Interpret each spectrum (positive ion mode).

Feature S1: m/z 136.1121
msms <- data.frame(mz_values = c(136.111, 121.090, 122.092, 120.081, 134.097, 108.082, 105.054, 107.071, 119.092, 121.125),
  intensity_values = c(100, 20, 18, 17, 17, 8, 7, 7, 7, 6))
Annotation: Ion formula C9H14N+; adduct and structure open. Retention 11.1 min.

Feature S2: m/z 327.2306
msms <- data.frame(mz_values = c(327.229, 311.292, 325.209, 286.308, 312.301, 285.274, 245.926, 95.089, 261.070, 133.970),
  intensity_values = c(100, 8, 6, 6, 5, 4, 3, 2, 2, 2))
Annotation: Ion formula probably C20H32NaO2+. This ion alone may not settle the call. Retention 10.4 min.

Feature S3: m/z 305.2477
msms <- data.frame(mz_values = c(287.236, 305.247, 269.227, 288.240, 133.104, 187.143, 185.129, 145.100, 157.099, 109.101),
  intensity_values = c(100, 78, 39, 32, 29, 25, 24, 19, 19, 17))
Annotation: Ion formula C20H33O2+; adduct and structure open. Retention 10.0 min.

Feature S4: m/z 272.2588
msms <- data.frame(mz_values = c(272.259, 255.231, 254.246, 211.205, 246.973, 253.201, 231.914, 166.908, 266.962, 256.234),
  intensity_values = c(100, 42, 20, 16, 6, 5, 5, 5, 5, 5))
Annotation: [M+H]+ of C16H33NO2; a weak lead is Myristoyl Ethanolamide, CCCCCCCCCCCCCC(=O)NCCO or something close to it. Confidence 0.58. Retention 9.4 min.
Chance of each structure for C16H33NO2 [M+H]+: 31% Myristoyl Ethanolamide, CCCCCCCCCCCCCC(=O)NCCO; 69% none of these
Peaks: 272.259: C16H34NO2+ (precursor); 255.231: C16H31O2+ (NH3 lost); 254.246: C16H32NO+ (H2O lost); 211.205: C14H27O+ (C2H7NO lost)

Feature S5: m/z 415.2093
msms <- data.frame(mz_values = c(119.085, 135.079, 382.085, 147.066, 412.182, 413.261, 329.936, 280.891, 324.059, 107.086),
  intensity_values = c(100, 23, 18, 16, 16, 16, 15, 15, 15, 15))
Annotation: Ion formula probably C22H32NaO6+. This scan alone may not settle the call. Retention 8.0 min.

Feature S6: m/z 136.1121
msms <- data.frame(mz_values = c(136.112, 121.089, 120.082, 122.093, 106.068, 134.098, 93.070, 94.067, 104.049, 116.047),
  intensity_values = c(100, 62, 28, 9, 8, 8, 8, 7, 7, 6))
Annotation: Ion formula C9H14N+; adduct and structure open. Retention 11.6 min.

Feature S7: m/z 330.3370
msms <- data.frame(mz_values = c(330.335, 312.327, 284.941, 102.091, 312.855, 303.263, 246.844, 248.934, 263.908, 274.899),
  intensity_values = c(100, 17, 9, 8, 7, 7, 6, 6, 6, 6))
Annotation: Ion formula probably C20H44NO2+. Retention 9.0 min.

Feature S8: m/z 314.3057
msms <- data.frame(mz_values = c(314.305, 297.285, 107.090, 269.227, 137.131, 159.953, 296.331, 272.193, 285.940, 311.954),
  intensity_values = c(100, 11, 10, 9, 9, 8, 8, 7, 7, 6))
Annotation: Ion formula probably C19H40NO2+. Retention 11.3 min.

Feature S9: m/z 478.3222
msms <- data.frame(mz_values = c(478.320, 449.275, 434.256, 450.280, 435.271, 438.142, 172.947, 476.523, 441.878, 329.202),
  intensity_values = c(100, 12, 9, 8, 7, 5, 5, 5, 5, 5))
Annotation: Ion formula probably C33H40N3+. Retention 10.1 min.

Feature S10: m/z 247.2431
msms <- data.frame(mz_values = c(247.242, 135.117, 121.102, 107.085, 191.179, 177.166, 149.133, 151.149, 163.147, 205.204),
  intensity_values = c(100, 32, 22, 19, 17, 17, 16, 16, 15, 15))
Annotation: Ion formula probably C18H31+. Retention 11.9 min.

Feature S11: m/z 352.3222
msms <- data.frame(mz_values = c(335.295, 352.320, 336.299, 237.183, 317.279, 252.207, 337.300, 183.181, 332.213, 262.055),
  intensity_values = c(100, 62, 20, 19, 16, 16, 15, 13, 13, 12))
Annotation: Ion formula probably C22H42NO2+. Retention 11.2 min.

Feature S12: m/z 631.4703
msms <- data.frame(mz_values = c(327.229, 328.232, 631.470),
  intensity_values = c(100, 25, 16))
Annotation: Ion formula probably C40H64NaO4+. Confidence 0.72. Retention 10.0 min.

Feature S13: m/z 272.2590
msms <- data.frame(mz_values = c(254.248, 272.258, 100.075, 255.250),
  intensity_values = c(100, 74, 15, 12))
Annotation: Ion C16H34NO2+, likely [M+H]+ of C16H33NO2; structure open. This scan alone may not settle the call. Confidence 0.87. Retention 7.3 min.
Peaks: 272.258: C16H34NO2+ (precursor); 254.248: C16H32NO+ (H2O lost); 100.075: C5H10NO+ (C11H24O lost)

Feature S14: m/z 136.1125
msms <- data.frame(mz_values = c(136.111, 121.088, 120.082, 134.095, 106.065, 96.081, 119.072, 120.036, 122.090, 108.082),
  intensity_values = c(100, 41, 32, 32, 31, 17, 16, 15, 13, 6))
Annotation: Ion formula C9H14N+; adduct and structure open. Retention 10.6 min.

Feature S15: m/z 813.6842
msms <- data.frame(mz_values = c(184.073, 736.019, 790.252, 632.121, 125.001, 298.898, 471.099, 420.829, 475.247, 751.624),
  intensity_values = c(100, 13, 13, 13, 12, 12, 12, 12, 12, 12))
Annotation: Probably SM 42:2;O2, C47H93N2O6P, as [M+H]+. Much of the strong signal is not assigned to this ion. Retention 11.6 min.

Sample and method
Organism: Actinomyces naeslundii
Acquired on: maXis
Preparation in this study: Biofilm cultures extracted with ethyl acetate, then acetonitrile/methanol; UHPLC Kinetex C18 column, Bruker maXis qTOF, ESI positive mode, m/z 100-2000, data-dependent MS/MS.
Material: bacterial culture extract
Time: 72 h
Medium: SHI medium
Study: Actinomyces naeslundi oral isolate
MassIVE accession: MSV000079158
